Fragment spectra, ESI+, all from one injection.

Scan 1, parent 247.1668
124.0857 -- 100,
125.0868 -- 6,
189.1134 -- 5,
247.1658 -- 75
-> The ion is C12H19N6+. This scan alone may not settle the call. Estimated probability 0.92. It comes off at 10.0 min.
Peak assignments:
247.1658 C12H19N6+ precursor
189.1134 C10H13N4+ loss of C2H6N2
124.0857 C6H10N3+ loss of C6H9N3

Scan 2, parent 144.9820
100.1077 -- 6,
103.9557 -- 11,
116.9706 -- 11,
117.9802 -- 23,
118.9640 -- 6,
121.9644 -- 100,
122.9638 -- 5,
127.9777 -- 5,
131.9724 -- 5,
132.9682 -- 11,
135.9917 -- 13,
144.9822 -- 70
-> Reads as inorganic or metal-containing ion. Estimated probability 0.80. It comes off at 10.0 min.

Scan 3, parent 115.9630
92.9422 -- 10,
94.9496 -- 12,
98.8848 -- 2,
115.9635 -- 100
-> Reads as inorganic or metal-containing ion. This scan alone may not settle the call. Estimated probability 0.76. It comes off at 10.0 min.

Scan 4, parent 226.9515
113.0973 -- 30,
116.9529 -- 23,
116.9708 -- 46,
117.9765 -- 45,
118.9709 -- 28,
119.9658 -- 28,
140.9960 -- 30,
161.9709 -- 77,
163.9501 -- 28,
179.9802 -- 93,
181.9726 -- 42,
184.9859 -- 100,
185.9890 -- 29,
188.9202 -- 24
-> Reads as inorganic or metal-containing ion. This scan alone may not settle the call. Estimated probability 0.78. It comes off at 10.0 min.

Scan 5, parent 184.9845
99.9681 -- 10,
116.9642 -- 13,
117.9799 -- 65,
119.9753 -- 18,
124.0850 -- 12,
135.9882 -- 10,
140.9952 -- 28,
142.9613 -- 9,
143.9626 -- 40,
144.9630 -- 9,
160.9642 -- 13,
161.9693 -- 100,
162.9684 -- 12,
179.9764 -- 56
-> Reads as inorganic or metal-containing ion. Estimated probability 0.80. It comes off at 10.0 min.

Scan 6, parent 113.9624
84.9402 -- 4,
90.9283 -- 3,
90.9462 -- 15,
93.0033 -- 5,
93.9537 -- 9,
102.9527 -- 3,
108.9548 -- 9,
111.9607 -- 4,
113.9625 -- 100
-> Reads as inorganic or metal-containing ion. Estimated probability 0.80. It comes off at 10.0 min.

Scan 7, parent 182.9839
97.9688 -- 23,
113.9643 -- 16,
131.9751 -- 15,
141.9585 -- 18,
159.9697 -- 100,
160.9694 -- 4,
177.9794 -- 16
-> Reads as inorganic or metal-containing ion. Estimated probability 0.80. It comes off at 10.0 min.

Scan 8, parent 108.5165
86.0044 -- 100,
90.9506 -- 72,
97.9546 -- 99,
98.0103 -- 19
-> Reads as inorganic or metal-containing ion. This scan alone may not settle the call. Estimated probability 0.78. It comes off at 10.0 min.

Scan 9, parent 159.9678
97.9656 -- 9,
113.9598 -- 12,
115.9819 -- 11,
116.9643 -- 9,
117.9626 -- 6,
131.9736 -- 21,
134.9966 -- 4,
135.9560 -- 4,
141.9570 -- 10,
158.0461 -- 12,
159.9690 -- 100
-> Reads as inorganic or metal-containing ion. This scan alone may not settle the call. Estimated probability 0.62. It comes off at 10.0 min.

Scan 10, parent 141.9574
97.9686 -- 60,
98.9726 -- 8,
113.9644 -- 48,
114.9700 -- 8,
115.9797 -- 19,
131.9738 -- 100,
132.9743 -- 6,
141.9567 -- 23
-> Reads as inorganic or metal-containing ion. Estimated probability 0.80. It comes off at 10.0 min.

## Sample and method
Organism: Homo sapiens
Acquired on: maXis
Preparation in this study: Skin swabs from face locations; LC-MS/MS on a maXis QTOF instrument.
This injection: treatment: Colgate facial cleanser; time: day 1, 4 hours after first use; material: facial skin swab
Title: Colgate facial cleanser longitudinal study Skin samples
Keywords: Facial cleanser, skin, temporal
Repository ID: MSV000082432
